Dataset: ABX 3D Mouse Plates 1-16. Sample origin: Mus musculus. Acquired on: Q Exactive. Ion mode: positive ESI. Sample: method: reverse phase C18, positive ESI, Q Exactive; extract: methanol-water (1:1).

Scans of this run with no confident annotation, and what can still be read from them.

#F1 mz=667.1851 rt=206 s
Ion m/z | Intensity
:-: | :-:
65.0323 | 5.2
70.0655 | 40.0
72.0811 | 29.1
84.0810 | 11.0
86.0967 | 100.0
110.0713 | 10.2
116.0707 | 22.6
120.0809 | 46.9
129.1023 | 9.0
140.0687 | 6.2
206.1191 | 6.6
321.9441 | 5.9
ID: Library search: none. Formula: undetermined. Small ions: 129.1023 C6H13N2O+, 120.0809 C8H10N+, 116.0707 C5H10NO2+, 110.0713 C5H8N3+, 86.0967 C5H12N+, 84.0810 C5H10N+, 72.0811 C4H10N+, 70.0655 C4H8N+. Commonly read as 120.0809 (phenylalanine immonium), 86.0967 (leucine or isoleucine immonium), 70.0655 (proline immonium), though other structures fit.

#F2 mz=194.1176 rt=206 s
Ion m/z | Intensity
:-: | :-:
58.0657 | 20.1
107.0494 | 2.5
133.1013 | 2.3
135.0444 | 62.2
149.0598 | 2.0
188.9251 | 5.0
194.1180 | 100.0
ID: Tentatively (4-carboxyphenyl)methyl-trimethylazanium, C[N+](C)(C)Cc1ccc(C(=O)O)cc1 (C11H16NO2, [M]+). Confidence 0.57.
Possible structures for C11H16NO2 [M]+ (probability): (4-carboxyphenyl)methyl-trimethylazanium, C[N+](C)(C)Cc1ccc(C(=O)O)cc1, p=57%; (3-carboxyphenyl)methyl-trimethylazanium, C[N+](C)(C)Cc1cccc(C(=O)O)c1, p=6%; something else, p=37%

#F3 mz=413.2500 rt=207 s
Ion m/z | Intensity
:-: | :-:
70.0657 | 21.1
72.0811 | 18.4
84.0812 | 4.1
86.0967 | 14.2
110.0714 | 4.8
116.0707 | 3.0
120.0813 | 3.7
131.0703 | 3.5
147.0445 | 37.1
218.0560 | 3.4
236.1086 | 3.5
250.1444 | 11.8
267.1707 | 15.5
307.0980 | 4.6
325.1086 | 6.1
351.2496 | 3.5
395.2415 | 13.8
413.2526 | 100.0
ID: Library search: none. Formula: undetermined. Small ions: 120.0813 C8H10N+, 116.0707 C5H10NO2+, 110.0714 C5H8N3+, 86.0967 C5H12N+, 84.0812 C5H10N+, 72.0811 C4H10N+, 70.0657 C4H8N+. Commonly read as 86.0967 (leucine or isoleucine immonium), 70.0657 (proline immonium), though other structures fit.

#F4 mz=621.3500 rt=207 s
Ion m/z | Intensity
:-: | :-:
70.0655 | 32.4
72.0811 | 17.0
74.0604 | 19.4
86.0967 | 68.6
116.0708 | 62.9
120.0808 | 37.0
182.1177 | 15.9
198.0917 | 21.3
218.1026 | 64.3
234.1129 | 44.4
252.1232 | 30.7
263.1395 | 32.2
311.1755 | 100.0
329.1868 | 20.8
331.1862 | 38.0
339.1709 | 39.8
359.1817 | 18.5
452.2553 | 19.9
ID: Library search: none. Formula: undetermined. Small ions: 120.0808 C8H10N+, 116.0708 C5H10NO2+, 86.0967 C5H12N+, 74.0604 C3H8NO+, 72.0811 C4H10N+, 70.0655 C4H8N+. Commonly read as 120.0808 (phenylalanine immonium), 86.0967 (leucine or isoleucine immonium), 70.0655 (proline immonium), though other structures fit.

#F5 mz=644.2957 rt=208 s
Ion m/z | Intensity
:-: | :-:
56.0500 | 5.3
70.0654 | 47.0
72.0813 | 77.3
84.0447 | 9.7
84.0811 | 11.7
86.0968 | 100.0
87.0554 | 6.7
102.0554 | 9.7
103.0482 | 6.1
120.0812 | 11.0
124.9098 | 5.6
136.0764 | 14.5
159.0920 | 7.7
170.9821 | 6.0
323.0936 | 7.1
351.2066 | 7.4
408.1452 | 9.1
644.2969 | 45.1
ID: [2M+NH4]+ of C18H19NO4; a weak lead is feruloyltyramine, COc1cc(C=CC(=O)NCCc2ccc(O)cc2)ccc1O or something close to it. Another ion of the same compound would help confirm this. Confidence 0.51.

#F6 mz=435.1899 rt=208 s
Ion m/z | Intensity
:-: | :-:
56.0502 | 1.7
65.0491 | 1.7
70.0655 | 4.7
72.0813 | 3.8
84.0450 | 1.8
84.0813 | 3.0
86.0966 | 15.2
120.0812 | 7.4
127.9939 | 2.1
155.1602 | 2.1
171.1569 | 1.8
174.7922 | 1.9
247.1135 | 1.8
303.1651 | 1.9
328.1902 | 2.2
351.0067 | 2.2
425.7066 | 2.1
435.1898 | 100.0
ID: Likely formula C23H28N2O5 ([M+Na]+, ion C23H28N2NaO5+). Class: Cinnamic acids and derivatives. Another ion of the same compound would help confirm this. Confidence 0.90.

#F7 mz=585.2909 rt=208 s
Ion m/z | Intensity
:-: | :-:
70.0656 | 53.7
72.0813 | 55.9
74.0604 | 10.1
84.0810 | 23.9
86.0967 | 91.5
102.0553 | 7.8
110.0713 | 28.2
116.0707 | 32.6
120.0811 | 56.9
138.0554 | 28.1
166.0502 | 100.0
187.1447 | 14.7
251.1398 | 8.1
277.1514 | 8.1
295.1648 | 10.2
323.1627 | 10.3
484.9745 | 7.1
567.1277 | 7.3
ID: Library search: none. Formula: undetermined. Small ions: 138.0554 C7H8NO2+, 120.0811 C8H10N+, 116.0707 C5H10NO2+, 110.0713 C5H8N3+, 86.0967 C5H12N+, 84.0810 C5H10N+, 72.0813 C4H10N+, 70.0656 C4H8N+. Commonly read as 120.0811 (phenylalanine immonium), 110.0713 (histidine immonium), 86.0967 (leucine or isoleucine immonium), though other structures fit.

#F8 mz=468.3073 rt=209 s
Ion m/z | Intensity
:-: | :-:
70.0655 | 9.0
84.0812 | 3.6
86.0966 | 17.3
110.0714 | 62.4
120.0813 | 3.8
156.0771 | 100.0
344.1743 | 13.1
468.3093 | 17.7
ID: Best ion formula, uncertain: C24H42N3O6+. A better scan would help confirm this. Confidence 0.74.

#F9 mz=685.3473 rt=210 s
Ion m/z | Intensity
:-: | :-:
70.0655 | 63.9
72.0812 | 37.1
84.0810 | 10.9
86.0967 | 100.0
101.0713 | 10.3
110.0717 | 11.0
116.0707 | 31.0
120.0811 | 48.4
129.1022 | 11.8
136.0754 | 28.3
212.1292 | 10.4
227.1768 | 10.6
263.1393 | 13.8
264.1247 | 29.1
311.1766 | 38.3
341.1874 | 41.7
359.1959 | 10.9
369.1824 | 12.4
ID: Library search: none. Formula: undetermined. Small ions: 120.0811 C8H10N+, 116.0707 C5H10NO2+, 110.0717 C5H8N3+, 101.0713 C4H9N2O+, 86.0967 C5H12N+, 84.0810 C5H10N+, 72.0812 C4H10N+, 70.0655 C4H8N+. Commonly read as 120.0811 (phenylalanine immonium), 86.0967 (leucine or isoleucine immonium), 70.0655 (proline immonium), though other structures fit.

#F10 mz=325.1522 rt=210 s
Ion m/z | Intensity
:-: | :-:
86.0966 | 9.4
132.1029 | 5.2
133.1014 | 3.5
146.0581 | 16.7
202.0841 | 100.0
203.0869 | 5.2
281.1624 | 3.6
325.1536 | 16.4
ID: Likely formula C17H22N2O3 ([M+Na]+, ion C17H22N2NaO3+). Confidence 0.71.

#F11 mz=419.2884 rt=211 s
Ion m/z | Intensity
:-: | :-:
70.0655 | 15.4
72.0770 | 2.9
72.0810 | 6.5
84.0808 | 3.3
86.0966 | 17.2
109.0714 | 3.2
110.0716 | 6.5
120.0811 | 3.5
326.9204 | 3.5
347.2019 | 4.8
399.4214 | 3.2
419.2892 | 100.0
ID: Best ion formula, uncertain: C24H39N2O4+. A better scan would help confirm this. Confidence 0.79.
Possible structures for C24H38N2O4 [M+H]+ (probability): CNCCCON=C1CCC2(C)C(C1)C(CO)C(=O)C1C3CCC(=O)C3(C)CCC12, p=12%; CC(C)(CN)ONC1=CC2C(CO)C(=O)C3C4CCC(=O)C4(C)CCC3C2(C)CC1, p=6%; something else, p=82%

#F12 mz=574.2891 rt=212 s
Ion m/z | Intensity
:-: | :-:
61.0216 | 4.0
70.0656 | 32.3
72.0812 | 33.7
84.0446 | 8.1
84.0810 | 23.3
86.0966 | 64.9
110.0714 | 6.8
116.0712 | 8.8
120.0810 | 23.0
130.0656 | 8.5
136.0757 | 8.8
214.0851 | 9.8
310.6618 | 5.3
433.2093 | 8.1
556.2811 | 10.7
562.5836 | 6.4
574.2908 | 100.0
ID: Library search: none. Formula candidates: C31H41N3NaO6+ (score 0.35, explains 89%). Mass differences fit H2O to 556.2811. Small ions: 130.0656 C9H8N+, 120.0810 C8H10N+, 116.0712 C5H10NO2+, 86.0966 C5H12N+, 84.0810 C5H10N+, 84.0446 C4H6NO+, 72.0812 C4H10N+, 70.0656 C4H8N+. Commonly read as 120.0810 (phenylalanine immonium), 86.0966 (leucine or isoleucine immonium), 84.0810 (lysine or pipecolate immonium), though other structures fit.

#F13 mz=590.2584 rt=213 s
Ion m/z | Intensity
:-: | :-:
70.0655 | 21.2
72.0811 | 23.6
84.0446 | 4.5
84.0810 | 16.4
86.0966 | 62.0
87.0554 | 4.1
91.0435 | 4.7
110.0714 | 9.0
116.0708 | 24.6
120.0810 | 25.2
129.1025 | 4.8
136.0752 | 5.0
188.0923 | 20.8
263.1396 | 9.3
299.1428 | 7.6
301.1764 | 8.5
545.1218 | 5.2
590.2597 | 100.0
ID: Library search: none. Formula: undetermined. Small ions: 129.1025 C6H13N2O+, 120.0810 C8H10N+, 116.0708 C5H10NO2+, 110.0714 C5H8N3+, 86.0966 C5H12N+, 84.0810 C5H10N+, 72.0811 C4H10N+, 70.0655 C4H8N+. Commonly read as 120.0810 (phenylalanine immonium), 86.0966 (leucine or isoleucine immonium), 84.0810 (lysine or pipecolate immonium), though other structures fit.

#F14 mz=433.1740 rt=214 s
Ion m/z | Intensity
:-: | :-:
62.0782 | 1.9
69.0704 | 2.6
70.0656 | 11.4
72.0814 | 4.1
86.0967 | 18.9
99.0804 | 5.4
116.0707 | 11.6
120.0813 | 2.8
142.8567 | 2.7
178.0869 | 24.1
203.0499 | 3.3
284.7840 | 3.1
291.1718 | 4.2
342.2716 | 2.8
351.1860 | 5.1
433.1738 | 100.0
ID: Best ion formula, uncertain: C23H26N2NaO5+. A better scan would help confirm this. Confidence 0.70.

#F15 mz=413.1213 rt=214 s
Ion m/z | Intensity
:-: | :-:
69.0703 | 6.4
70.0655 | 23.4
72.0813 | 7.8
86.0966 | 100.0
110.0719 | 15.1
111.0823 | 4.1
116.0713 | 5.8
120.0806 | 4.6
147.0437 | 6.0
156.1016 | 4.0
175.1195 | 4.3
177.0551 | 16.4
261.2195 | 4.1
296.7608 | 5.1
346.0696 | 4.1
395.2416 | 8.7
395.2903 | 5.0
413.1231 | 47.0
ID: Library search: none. Formula: undetermined. Small ions: 116.0713 C5H10NO2+, 86.0966 C5H12N+, 72.0813 C4H10N+, 70.0655 C4H8N+, 69.0703 C5H9+. Commonly read as 86.0966 (leucine or isoleucine immonium), 70.0655 (proline immonium), though other structures fit.

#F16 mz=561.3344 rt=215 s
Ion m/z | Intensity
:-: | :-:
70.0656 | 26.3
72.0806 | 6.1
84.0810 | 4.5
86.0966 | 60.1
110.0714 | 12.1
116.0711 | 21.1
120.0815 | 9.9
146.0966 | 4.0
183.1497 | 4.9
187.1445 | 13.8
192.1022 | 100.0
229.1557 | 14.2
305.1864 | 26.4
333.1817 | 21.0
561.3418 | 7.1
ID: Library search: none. Formula: undetermined. Small ions: 120.0815 C8H10N+, 116.0711 C5H10NO2+, 110.0714 C5H8N3+, 86.0966 C5H12N+, 72.0806 C4H10N+, 70.0656 C4H8N+. Commonly read as 86.0966 (leucine or isoleucine immonium), 70.0656 (proline immonium), though other structures fit.

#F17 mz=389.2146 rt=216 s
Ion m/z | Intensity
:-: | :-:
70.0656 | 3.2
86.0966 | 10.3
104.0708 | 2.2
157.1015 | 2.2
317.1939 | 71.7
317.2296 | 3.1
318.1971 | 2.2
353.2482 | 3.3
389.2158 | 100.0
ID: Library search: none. Formula: undetermined. Small ions: 86.0966 C5H12N+.

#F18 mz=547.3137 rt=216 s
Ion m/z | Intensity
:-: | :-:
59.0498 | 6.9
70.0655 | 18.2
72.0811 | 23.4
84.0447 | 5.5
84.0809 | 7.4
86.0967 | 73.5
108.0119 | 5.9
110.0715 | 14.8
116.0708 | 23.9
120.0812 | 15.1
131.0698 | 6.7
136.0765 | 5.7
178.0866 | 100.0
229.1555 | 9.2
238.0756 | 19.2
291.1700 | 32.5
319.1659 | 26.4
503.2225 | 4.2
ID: Likely formula C28H42N4O7 ([M+H]+, ion C28H43N4O7+). A better scan would help confirm this. Confidence 0.85.

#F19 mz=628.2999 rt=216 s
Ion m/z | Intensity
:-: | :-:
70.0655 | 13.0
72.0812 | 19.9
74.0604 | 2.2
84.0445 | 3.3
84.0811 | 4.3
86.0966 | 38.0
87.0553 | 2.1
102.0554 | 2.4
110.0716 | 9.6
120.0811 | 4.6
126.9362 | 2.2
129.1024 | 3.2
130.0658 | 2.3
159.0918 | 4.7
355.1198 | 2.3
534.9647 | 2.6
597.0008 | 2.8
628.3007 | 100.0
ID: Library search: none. Formula: undetermined. Small ions: 159.0918 C10H11N2+, 120.0811 C8H10N+, 110.0716 C5H8N3+, 86.0966 C5H12N+, 84.0811 C5H10N+, 84.0445 C4H6NO+, 72.0812 C4H10N+, 70.0655 C4H8N+. Commonly read as 110.0716 (histidine immonium), 86.0966 (leucine or isoleucine immonium), 70.0655 (proline immonium), though other structures fit.

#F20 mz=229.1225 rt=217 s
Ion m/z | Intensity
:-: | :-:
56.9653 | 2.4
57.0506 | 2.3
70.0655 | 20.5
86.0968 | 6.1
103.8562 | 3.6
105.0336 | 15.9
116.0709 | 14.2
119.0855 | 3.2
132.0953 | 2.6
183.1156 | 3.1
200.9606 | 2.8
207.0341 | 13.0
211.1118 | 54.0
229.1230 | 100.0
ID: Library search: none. Formula: undetermined. Mass differences fit H2O to 211.1118. Small ions: 119.0855 C9H11+, 86.0968 C5H12N+, 70.0655 C4H8N+. Commonly read as 70.0655 (proline immonium), though other structures fit.

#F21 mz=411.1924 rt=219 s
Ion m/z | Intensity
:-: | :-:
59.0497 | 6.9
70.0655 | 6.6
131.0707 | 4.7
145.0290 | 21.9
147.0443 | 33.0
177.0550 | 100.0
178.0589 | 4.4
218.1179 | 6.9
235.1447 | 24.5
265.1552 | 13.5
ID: Likely COc1cc(C=CC(=O)NCCCCNC(=O)C=Cc2ccc(O)cc2)ccc1O (C23H26N2O5, [M+H]+). Class: Cinnamic acids and derivatives. Confidence 0.72.
Possible structures for C23H26N2O5 [M+H]+ (probability): COc1cc(C=CC(=O)NCCCCNC(=O)C=Cc2ccc(O)cc2)ccc1O, p=72%; Coumaroyl feruloylputrescine, COc1cc(C=CC(=O)N(CCCCN)C(=O)C=Cc2ccc(O)cc2)ccc1O, p=4%; something else, p=24%

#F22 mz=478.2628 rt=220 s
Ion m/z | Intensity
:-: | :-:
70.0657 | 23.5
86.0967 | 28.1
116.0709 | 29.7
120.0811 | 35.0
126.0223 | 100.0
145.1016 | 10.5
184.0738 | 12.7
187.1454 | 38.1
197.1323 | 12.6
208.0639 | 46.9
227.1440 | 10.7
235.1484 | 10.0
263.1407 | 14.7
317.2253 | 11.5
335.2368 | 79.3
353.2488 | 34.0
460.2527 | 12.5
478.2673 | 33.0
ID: [M+H-2H2O]+ of C26H43NO7S; a weak lead is CC(CCC(=O)NCCS(=O)(=O)O)C1CCC2C3C(O)CC4CC(=O)CCC4(C)C3CC(O)C12C or something close to it. Class: Steroids and steroid derivatives. Confidence 0.57.

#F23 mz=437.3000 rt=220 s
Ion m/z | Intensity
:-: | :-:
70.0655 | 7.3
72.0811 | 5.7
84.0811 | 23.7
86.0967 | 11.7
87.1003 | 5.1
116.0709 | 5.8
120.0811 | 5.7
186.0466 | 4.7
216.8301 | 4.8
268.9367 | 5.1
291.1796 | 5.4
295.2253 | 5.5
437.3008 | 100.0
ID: Likely formula C22H42N2O5 ([M+Na]+, ion C22H42N2NaO5+). Another ion of the same compound would help confirm this. Confidence 0.73.

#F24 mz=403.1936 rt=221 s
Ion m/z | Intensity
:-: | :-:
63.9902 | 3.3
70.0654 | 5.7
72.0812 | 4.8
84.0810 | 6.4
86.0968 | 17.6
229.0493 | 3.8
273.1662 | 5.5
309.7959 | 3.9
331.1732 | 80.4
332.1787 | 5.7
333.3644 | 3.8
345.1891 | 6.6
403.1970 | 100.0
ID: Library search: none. Formula: undetermined. Small ions: 86.0968 C5H12N+, 84.0810 C5H10N+, 72.0812 C4H10N+, 70.0654 C4H8N+. Commonly read as 86.0968 (leucine or isoleucine immonium), though other structures fit.

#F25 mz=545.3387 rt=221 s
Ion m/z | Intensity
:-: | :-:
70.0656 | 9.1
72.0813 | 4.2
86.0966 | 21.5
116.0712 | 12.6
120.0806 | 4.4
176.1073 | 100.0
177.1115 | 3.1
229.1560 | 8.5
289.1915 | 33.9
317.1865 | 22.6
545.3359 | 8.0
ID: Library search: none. Formula: undetermined. Small ions: 116.0712 C5H10NO2+, 86.0966 C5H12N+, 70.0656 C4H8N+. Commonly read as 86.0966 (leucine or isoleucine immonium), though other structures fit.
